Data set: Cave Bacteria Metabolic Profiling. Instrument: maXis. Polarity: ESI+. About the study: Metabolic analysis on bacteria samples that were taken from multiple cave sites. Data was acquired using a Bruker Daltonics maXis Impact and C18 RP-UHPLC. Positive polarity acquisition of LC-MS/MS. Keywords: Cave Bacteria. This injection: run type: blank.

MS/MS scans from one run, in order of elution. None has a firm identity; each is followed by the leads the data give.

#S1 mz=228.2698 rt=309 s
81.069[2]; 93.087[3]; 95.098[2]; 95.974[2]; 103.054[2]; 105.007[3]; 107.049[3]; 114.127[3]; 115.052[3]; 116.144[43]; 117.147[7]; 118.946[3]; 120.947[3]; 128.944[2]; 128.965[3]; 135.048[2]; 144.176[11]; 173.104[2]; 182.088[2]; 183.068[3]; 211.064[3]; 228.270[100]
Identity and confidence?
Fragments: 144.176 C9H22N+, 116.144 C7H18N+, 114.127 C7H16N+. Tentative composition C15H34N+. Confidence 0.57.

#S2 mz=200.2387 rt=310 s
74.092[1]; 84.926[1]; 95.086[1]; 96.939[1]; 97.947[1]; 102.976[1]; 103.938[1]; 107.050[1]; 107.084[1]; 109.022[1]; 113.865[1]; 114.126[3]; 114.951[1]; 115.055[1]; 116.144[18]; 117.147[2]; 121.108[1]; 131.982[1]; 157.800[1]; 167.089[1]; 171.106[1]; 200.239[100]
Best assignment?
Low-mass fragments fit 116.144 C7H18N+. Ranked ion formulas (unconfirmed): C13H30N+ (score 0.14, explains 31%). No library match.

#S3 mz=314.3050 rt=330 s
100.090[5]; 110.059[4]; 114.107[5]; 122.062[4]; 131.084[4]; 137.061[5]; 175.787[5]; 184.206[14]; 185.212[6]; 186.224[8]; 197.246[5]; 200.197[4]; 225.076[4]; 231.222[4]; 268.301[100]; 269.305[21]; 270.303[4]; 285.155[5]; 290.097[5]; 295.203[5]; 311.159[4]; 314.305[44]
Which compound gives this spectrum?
Mass differences fit CH2O2 to 268.301. Likely formula C19H39NO2 ([M+H]+, ion C19H40NO2+). Confidence 0.79.
Structure candidates for C19H39NO2 [M+H]+, most likely first: 3-methyl-2-(tetradecylamino)butanoic acid, CCCCCCCCCCCCCCNC(C(=O)O)C(C)C 38%; 2-(hexadecylamino)propanoic acid, CCCCCCCCCCCCCCCCNC(C)C(=O)O 5%; something else 57%

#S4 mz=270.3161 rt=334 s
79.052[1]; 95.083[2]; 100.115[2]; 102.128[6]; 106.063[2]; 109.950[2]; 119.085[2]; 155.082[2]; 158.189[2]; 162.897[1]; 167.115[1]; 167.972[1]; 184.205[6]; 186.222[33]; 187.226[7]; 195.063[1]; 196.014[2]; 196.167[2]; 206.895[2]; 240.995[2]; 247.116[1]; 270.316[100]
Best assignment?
Tentative composition C18H40N+. Likely class: Organonitrogen compounds. Confidence 0.90.

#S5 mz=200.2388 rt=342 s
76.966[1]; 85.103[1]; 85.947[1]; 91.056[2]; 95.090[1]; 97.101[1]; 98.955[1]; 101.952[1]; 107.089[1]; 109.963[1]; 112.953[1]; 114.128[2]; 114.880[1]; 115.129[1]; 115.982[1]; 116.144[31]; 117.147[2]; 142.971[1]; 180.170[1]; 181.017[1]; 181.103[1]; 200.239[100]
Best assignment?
Ion formula C13H30N+; adduct and structure open. A better scan would help confirm this. Confidence 0.91.

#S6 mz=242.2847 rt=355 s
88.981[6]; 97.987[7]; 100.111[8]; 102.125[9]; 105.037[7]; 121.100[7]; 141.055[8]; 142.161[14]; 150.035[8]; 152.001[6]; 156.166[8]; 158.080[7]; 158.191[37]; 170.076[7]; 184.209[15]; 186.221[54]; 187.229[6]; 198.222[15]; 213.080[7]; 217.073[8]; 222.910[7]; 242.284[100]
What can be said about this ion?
Mass differences fit C4H8 to 186.221. Fragments: 198.222 C13H28N+, 186.221 C12H28N+, 158.191 C10H24N+, 142.161 C9H20N+. Ion formula C16H36N+; adduct and structure open.

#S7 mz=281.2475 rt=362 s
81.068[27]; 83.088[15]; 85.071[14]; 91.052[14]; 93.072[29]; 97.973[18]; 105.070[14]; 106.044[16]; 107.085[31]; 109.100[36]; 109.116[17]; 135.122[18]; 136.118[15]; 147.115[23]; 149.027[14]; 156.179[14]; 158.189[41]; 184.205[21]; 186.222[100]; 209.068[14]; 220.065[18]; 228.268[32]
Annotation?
Tentative composition C18H33O2+. Much of the strong signal is not assigned to this ion.

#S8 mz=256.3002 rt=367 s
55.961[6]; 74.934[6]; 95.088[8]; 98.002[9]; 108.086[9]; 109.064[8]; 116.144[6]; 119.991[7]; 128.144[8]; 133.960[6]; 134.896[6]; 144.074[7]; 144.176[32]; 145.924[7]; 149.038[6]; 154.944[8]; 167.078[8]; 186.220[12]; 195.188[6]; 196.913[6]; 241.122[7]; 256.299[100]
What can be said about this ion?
Main product ions: 186.220 C12H28N+, 144.176 C9H22N+, 128.144 C8H18N+, 116.144 C7H18N+. Tentative composition C17H38N+.

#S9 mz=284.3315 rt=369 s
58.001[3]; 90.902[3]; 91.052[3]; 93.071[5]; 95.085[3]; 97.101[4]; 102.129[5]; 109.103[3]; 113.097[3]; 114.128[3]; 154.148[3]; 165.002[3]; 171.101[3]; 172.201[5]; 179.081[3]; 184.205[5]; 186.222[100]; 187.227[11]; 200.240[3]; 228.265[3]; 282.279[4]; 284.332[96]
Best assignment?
Tentative composition C19H42N+. Confidence 0.77.

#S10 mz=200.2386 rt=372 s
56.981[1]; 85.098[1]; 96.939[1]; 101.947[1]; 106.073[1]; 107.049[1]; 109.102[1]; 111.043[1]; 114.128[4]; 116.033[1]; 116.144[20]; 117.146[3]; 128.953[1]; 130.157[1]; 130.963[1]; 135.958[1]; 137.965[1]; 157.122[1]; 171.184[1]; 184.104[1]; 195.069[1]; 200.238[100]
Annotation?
Low-mass fragments fit 116.144 C7H18N+, 114.128 C7H16N+. Ranked ion formulas (unconfirmed): C13H30N+ (score 0.12, explains 30%). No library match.

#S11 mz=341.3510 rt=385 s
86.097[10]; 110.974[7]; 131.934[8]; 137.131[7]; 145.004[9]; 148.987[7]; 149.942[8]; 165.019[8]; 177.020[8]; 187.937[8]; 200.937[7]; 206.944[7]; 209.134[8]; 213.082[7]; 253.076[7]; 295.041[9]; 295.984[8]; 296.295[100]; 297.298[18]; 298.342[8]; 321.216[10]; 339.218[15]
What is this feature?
Mass differences fit C2H7N to 296.295. Likely formula C21H44N2O ([M+H]+, ion C21H45N2O+). A better scan would help confirm this. Confidence 0.82.

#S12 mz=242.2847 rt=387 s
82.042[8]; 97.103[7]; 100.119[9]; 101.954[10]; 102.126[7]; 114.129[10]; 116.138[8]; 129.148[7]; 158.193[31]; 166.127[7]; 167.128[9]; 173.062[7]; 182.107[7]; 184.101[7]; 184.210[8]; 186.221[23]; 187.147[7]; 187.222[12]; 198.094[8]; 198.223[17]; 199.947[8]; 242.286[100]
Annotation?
Mass differences fit C4H8 to 186.221. Tentative composition C16H36N+.

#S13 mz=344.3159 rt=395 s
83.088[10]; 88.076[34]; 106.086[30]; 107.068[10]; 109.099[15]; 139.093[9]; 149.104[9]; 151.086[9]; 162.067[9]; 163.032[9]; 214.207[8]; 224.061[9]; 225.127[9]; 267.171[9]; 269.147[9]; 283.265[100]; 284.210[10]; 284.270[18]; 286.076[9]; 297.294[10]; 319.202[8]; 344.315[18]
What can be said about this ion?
Tentative composition C20H42NO3+. Confidence 0.86.
Structure candidates, most likely first: N,N-bis(2-hydroxyethyl)hexadecanamide, CCCCCCCCCCCCCCCC(=O)N(CCO)CCO as [M+H]+ 38%; methyl 18-oxononadecanoate, COC(=O)CCCCCCCCCCCCCCCCC(C)=O as [M+NH4]+ 5%; something else 57%

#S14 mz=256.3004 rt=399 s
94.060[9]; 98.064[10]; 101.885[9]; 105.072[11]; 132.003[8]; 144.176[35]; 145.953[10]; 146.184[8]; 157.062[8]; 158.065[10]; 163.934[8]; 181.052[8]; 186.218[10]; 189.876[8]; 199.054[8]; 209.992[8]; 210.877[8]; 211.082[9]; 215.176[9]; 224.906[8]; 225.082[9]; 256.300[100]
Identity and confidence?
Tentative composition C17H38N+.

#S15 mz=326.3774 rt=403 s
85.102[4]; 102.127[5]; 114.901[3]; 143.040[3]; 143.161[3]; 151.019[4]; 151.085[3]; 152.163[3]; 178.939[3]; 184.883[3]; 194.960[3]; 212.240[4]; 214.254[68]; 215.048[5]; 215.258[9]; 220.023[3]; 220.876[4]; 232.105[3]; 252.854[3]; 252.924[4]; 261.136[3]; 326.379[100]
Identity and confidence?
Assigned ions: 214.254 C14H32N+, 212.240 C14H30N+, 102.127 C6H16N+, 85.102 C6H13+. Tentative composition C22H48N+. Confidence 0.85.

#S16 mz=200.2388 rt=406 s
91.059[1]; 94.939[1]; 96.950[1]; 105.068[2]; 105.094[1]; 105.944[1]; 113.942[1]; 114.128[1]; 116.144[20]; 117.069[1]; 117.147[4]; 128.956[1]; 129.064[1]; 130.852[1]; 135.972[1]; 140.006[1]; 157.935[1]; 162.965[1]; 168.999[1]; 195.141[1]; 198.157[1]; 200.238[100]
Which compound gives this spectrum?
Low-mass fragments fit 116.144 C7H18N+, 114.128 C7H16N+. No confident formula. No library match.

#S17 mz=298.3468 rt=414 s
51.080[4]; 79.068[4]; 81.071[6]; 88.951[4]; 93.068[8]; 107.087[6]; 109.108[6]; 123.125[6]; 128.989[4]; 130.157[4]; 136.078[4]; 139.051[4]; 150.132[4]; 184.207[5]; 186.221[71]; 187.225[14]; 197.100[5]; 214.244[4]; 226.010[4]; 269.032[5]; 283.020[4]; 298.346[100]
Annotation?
Tentative composition C20H44N+. Confidence 0.86.

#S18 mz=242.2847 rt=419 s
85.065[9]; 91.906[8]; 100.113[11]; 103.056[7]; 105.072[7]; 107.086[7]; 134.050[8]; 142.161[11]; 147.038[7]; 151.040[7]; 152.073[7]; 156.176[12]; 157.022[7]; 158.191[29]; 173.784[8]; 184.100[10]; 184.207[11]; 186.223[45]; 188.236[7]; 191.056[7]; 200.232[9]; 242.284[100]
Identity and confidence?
Mass differences fit C4H8 to 186.223. Main product ions: 186.223 C12H28N+, 158.191 C10H24N+, 156.176 C10H22N+, 100.113 C6H14N+. Tentative composition C16H36N+.

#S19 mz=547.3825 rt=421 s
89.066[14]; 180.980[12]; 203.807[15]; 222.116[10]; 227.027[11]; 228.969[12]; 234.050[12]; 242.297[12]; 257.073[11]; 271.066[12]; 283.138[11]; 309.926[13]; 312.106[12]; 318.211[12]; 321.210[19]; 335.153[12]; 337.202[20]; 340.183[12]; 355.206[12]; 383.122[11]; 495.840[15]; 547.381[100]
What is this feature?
Tentative composition C27H56NaO9+. Another ion of the same compound would help confirm this. Much of the strong signal is not assigned to this ion.

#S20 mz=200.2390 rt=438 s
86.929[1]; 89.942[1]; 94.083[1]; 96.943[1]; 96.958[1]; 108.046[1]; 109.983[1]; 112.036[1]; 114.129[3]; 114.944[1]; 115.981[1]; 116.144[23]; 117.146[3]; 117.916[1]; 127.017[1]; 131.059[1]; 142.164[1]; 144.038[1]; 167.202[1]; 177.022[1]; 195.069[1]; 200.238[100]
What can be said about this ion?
Low-mass fragments fit 116.144 C7H18N+, 114.129 C7H16N+. Ranked ion formulas (unconfirmed): C13H30N+ (score 0.12, explains 28%). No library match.

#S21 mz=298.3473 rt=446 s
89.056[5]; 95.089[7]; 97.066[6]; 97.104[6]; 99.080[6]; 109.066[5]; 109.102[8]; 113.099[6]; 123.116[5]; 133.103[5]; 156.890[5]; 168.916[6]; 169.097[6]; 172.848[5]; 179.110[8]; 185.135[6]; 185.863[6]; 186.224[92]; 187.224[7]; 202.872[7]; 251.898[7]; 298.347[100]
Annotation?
Tentative composition C20H44N+. Confidence 0.85.

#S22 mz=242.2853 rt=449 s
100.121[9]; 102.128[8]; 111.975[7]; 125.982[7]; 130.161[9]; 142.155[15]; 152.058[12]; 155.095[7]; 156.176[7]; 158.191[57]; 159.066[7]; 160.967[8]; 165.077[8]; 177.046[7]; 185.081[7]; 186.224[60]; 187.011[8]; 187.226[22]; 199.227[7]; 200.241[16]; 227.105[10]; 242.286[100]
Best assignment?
Mass differences fit C4H8 to 186.224. Tentative composition C16H36N+.
